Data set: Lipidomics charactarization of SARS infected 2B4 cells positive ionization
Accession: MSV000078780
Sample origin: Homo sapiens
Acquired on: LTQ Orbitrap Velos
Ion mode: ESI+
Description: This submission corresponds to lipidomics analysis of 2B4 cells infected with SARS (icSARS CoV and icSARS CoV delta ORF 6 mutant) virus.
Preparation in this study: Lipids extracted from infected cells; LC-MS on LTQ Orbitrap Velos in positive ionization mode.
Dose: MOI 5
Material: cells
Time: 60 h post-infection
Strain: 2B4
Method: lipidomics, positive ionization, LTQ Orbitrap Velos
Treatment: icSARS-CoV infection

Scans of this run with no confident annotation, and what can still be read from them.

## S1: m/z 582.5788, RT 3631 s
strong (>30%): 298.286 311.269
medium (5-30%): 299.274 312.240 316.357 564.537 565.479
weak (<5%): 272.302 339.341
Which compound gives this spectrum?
Ion formula probably C37H76NO3+.

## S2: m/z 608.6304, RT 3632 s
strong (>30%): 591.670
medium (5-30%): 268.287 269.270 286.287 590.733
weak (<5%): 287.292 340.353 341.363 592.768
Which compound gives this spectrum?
The ion is C40H82NO2+. A better scan would help confirm this. Much of the strong signal is not assigned to this ion.

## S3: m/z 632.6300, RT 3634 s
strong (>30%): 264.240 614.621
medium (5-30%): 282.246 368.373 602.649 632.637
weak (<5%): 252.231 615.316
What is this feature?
Tentatively the lipid Cer 42:1;O2 (C42H83NO3, [M+H-H2O]+). A better scan would help confirm this.
Peak assignments: m/z 614.621 C42H80NO+ (H2O lost); m/z 632.637 precursor

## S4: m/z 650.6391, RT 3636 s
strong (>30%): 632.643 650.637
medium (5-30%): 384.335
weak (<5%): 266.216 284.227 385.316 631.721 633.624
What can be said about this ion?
Ion formula probably C42H84NO3+. A better scan would help confirm this.

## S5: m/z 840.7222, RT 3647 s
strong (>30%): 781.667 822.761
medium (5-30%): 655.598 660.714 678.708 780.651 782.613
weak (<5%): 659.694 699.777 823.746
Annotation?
Ion formula probably C50H98NO8+. A better scan would help confirm this.

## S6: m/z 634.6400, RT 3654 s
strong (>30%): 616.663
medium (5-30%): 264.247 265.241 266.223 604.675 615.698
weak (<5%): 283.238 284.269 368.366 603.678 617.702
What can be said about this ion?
Ion formula probably C42H84NO2+. A better scan would help confirm this. Much of the strong signal is not assigned to this ion.

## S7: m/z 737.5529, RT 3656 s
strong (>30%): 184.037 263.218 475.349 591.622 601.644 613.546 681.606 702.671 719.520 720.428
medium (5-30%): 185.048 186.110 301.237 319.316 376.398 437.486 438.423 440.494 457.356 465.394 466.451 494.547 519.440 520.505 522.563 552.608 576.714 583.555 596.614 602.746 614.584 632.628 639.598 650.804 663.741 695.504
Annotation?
Ion formula probably C42H78N2O6P+. A better scan would help confirm this.

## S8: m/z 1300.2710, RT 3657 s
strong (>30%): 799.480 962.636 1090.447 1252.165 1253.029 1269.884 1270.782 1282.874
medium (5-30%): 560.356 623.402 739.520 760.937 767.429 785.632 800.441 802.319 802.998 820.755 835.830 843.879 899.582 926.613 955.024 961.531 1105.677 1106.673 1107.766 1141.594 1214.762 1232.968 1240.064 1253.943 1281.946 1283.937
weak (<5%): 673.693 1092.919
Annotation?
Ion formula probably C84H167N2O6+. This ion alone may not settle the call. Much of the strong signal is not assigned to this ion.

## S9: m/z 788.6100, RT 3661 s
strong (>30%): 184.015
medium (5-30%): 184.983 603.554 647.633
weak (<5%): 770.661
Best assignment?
C44H87NO8P+; most likely C44H86NO8P as [M+H]+. No structure assigned. A better scan would help confirm this.
Peak assignments: m/z 184.015 C7H7NO3P+; m/z 184.983 C3H6O7P+; m/z 647.633 C43H83O3+

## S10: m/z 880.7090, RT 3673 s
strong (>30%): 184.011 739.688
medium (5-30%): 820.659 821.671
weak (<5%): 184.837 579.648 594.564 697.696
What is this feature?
Ion formula probably C52H99NO7P+. A better scan would help confirm this.
Peak assignments: m/z 594.564 C41H72NO+; m/z 820.659 C49H91NO6P+ (C3H8O lost); m/z 821.671 C50H94O6P+ (C2H5NO lost)

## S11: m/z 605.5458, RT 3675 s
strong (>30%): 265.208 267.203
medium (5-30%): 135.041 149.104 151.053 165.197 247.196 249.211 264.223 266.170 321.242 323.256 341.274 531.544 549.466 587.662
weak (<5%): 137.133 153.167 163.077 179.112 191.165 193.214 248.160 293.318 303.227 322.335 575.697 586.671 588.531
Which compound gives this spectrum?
The ion is C39H73O4+. A better scan would help confirm this.

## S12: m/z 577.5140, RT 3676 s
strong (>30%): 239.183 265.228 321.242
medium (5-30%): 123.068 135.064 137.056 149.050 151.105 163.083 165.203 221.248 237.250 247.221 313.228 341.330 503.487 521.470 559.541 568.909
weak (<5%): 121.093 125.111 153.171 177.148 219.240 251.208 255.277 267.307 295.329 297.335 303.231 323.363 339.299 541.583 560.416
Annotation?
Ion formula probably C37H69O4+. A better scan would help confirm this.

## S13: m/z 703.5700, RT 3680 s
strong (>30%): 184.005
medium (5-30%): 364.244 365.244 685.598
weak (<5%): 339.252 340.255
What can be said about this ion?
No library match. Formula candidates: C39H80N2O6P+, score 0.09.

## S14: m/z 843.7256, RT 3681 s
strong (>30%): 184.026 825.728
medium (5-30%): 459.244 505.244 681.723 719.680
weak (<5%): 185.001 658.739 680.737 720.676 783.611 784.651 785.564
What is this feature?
Ion formula probably C49H100N2O6P+. A better scan would help confirm this.

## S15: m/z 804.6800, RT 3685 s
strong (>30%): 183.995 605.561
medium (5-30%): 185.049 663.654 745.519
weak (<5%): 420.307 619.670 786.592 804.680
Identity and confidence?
Ion formula probably C46H95NO7P+.

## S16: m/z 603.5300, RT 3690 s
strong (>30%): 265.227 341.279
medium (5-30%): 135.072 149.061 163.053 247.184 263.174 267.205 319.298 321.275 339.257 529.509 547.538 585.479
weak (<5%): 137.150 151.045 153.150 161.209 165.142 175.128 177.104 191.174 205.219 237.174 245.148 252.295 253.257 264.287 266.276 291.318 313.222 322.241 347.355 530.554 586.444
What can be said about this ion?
The ion is C39H71O4+. A better scan would help confirm this.
